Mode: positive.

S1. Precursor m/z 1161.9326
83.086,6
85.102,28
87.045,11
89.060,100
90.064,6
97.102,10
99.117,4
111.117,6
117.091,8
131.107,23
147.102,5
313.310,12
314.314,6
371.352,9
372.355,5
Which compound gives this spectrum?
Fragments with one fitting formula: 147.102 C7H15O3+, 131.107 C7H15O2+, 117.091 C6H13O2+, 111.117 C8H15+, 97.102 C7H13+, 89.060 C4H9O2+, 87.045 C4H7O2+, 85.102 C6H13+, 83.086 C6H11+. Often a marker: 89.060 (polyethylene glycol unit); isomers are possible. Retention 754 s.

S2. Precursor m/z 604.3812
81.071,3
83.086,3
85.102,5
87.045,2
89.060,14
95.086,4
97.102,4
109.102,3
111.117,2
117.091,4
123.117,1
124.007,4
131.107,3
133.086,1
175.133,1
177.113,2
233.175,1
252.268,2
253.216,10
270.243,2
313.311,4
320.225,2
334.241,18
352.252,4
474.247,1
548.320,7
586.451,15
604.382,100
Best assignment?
Losses from the precursor: C4H8 to 548.320. Fragments with one fitting formula: 133.086 C6H13O3+, 131.107 C7H15O2+, 123.117 C9H15+, 117.091 C6H13O2+, 111.117 C8H15+, 109.102 C8H13+, 97.102 C7H13+, 95.086 C7H11+, 89.060 C4H9O2+, 87.045 C4H7O2+, 85.102 C6H13+, 83.086 C6H11+, 81.071 C6H9+. Often a marker: 89.060 (polyethylene glycol unit); isomers are possible. Retention 630 s.

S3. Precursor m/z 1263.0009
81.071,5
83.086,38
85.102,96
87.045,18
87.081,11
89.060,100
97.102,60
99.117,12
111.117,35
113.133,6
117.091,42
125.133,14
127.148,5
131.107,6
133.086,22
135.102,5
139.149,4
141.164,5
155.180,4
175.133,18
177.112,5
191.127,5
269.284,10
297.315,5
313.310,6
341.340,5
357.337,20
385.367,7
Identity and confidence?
Fragments with one fitting formula: 141.164 C10H21+, 135.102 C6H15O3+, 133.086 C6H13O3+, 131.107 C7H15O2+, 125.133 C9H17+, 117.091 C6H13O2+, 113.133 C8H17+, 111.117 C8H15+, 99.117 C7H15+, 97.102 C7H13+, 89.060 C4H9O2+, 87.081 C5H11O+, 87.045 C4H7O2+, 85.102 C6H13+, 83.086 C6H11+. Often a marker: 133.086 (polyethylene glycol unit), 89.060 (polyethylene glycol unit); isomers are possible. Retention 774 s.

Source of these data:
Source: Mus musculus
Acquired on: Q Exactive
Study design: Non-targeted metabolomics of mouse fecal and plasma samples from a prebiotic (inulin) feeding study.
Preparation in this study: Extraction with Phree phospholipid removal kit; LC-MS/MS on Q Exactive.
Extract: Phree phospholipid removal kit
Material: plasma
Treatment: inulin prebiotic
Dataset: Plasma and Fecal Samples
Keywords: metabolomics, plasma
